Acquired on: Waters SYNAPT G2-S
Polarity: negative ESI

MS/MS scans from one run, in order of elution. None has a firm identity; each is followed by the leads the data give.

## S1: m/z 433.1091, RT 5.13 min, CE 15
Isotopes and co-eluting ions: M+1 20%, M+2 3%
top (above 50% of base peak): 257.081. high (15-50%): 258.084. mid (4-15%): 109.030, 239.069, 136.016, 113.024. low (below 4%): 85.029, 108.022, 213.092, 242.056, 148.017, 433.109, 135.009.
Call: Candidate ion formulas, none certain: C16H21N2O12-, score 0.42.

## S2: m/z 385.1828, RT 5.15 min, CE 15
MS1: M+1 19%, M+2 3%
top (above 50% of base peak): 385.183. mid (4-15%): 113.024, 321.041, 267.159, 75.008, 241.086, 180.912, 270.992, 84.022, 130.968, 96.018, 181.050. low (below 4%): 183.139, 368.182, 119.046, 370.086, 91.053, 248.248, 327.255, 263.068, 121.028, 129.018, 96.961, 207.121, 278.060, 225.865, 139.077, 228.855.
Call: Unassigned.

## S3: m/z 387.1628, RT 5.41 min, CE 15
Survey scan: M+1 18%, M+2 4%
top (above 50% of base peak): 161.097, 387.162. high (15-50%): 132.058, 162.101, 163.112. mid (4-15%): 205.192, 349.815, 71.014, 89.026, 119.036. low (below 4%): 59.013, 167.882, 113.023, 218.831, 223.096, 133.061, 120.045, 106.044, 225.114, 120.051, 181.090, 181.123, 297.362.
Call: Candidate ion formulas, none certain: C13H27N2O11-, score 0.25.

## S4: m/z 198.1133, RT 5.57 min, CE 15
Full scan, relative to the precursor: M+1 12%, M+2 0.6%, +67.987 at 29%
top (above 50% of base peak): 139.113 [C9H15O- (CHNO2 lost)]. mid (4-15%): 85.065 [C5H9O-], 121.032, 135.082 [C9H11O- (CH5NO2 lost)], 157.122. low (below 4%): 119.051, 140.114, 156.890, 95.047, 137.101, 154.125, 97.061, 96.054, 132.979, 121.028.
Call: Best ion formula, uncertain: C10H16NO3-.

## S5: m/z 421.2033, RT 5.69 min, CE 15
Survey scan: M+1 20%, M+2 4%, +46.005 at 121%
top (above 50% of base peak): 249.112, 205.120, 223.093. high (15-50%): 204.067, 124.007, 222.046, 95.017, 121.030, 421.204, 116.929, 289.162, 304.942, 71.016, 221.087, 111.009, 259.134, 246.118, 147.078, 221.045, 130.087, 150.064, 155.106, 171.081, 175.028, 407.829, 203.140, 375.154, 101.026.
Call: Mass differences fit C5H8O4 to 289.162.

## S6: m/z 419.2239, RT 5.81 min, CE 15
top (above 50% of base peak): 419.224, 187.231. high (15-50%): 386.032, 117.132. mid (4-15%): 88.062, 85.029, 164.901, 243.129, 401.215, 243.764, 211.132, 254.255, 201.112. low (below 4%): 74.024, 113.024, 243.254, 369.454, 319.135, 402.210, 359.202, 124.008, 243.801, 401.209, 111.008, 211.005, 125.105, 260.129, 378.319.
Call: Mass differences fit H2O to 401.215.

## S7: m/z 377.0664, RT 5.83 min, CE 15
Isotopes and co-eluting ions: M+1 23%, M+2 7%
top (above 50% of base peak): 297.112 [C18H17O4- (SO3 lost)], 253.122 [C17H17O2-]. high (15-50%): 377.067 [C18H17O7S- precursor], 298.113, 189.055 [C11H9O3-], 107.050 [C7H7O-]. mid (4-15%): 177.998, 251.104, 121.066 [C8H9O-], 145.066 [C10H9O-], 299.057 [C16H11O6- (C2H6OS lost)], 203.110, 254.128, 146.072, 298.050, 106.040. low (below 4%): 120.052, 282.014, 131.051, 190.059, 152.014, 299.119, 165.055, 124.006, 143.052, 175.076, 137.911, 284.031.
Call: Ion C18H17O7S-, likely [M-H]- of C18H18O7S; structure open.
Possible structures for C18H18O7S [M-H]- (probability): Enterolactone 3''-sulfate, O=C1OCC(Cc2cccc(OS(=O)(=O)O)c2)C1Cc1cccc(O)c1 (39%); Enterolactone 3'-sulfate, O=C1OCC(Cc2cccc(O)c2)C1Cc1cccc(OS(=O)(=O)O)c1 (33%); something else (28%)

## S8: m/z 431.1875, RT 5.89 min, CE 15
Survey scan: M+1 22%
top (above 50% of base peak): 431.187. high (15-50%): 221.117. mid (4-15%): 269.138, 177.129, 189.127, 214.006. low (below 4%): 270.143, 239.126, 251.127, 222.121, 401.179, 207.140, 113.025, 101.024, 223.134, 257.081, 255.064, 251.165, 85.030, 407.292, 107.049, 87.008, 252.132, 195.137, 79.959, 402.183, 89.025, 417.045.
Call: Mass differences fit CH2O to 401.179, C6H12O6 to 251.127.

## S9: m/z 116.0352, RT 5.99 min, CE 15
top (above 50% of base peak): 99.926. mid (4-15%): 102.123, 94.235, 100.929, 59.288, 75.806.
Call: Best ion formula, uncertain: C4H6NO3-. Some main peaks are unassigned, so the spectrum may be mixed. The spectrum may be mixed.

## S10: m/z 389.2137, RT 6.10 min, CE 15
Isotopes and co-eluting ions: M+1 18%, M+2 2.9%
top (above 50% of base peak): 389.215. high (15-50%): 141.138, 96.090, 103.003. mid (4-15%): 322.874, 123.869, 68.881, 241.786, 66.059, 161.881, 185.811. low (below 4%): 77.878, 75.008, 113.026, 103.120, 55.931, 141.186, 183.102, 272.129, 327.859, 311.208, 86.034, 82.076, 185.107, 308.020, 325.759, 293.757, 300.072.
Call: Unknown.

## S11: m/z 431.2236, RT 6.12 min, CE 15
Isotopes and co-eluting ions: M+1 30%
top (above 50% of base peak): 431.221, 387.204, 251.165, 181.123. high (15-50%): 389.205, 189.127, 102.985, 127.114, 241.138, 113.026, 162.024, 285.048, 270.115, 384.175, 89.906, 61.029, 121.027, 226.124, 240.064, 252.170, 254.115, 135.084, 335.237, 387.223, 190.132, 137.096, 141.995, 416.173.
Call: Not annotated.

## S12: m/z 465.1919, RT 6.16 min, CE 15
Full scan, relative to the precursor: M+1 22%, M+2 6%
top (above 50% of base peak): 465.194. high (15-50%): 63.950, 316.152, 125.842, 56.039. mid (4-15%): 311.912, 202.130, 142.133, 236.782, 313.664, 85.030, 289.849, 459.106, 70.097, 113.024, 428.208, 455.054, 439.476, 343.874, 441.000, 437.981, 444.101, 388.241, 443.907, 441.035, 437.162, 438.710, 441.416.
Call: Mass differences fit C2H4 to 437.162.

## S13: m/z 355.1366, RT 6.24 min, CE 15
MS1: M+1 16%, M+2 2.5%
top (above 50% of base peak): 164.084. high (15-50%): 149.060 [C9H9O2-]. mid (4-15%): 165.088, 179.107 [C11H15O2-]. low (below 4%): 113.025, 355.137 [C17H23O8- precursor], 85.030.
Call: Ion C17H23O8-, likely [M-H]- of C17H24O8; structure open. Likely class: Organooxygen compounds.
Possible structures for C17H24O8 [M-H]- (probability): COc1ccc(OC2OC(C(=O)O)C(O)C(O)C2O)c(C(C)(C)C)c1 (24%); COc1ccc(OC2OC(C(=O)O)C(O)C(O)C2O)cc1C(C)(C)C (4%); something else (72%)

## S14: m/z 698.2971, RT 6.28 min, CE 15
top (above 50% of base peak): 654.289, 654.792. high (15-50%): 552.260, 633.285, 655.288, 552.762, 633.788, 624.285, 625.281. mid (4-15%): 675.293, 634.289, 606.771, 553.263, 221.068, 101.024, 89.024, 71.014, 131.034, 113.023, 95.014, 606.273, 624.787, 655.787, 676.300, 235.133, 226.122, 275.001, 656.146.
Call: No annotation. The spectrum may be mixed.

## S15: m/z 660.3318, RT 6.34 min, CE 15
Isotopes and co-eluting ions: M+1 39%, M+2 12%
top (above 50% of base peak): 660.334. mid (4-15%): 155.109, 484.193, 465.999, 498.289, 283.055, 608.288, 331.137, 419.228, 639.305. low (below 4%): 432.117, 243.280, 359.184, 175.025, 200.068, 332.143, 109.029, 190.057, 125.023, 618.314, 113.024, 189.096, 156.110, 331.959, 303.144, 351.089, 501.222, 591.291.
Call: Unassigned.

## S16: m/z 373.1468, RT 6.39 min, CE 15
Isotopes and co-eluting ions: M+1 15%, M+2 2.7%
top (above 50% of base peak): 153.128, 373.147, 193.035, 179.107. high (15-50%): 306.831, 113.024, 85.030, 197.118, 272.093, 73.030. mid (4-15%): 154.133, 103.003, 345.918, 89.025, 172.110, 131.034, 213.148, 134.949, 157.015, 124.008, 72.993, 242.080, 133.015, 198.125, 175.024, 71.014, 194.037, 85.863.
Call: Unassigned.

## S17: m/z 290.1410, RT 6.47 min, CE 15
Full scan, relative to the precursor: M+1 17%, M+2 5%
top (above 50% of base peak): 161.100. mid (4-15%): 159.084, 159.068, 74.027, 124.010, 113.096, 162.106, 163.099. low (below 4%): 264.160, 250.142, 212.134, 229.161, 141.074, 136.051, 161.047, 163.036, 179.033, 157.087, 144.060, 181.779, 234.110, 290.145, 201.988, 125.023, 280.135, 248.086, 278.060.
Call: Candidate ion formulas, none certain: C13H24NO4S-, score 0.12. Mass differences fit C5H7NO3 to 161.100.

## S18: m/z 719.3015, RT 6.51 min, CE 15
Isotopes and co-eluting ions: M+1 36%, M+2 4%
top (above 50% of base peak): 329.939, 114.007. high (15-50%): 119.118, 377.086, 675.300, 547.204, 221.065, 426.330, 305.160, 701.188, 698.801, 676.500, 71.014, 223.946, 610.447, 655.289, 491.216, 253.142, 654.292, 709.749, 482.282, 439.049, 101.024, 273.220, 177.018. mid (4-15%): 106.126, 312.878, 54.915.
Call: Reads as multiply charged ion. This ion alone may not settle the call.

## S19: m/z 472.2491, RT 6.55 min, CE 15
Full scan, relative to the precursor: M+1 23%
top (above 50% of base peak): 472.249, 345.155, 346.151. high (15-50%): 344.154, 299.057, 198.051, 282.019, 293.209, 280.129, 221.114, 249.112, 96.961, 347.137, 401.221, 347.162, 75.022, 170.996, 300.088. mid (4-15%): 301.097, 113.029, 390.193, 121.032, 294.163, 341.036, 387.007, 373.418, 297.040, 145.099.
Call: Unassigned.
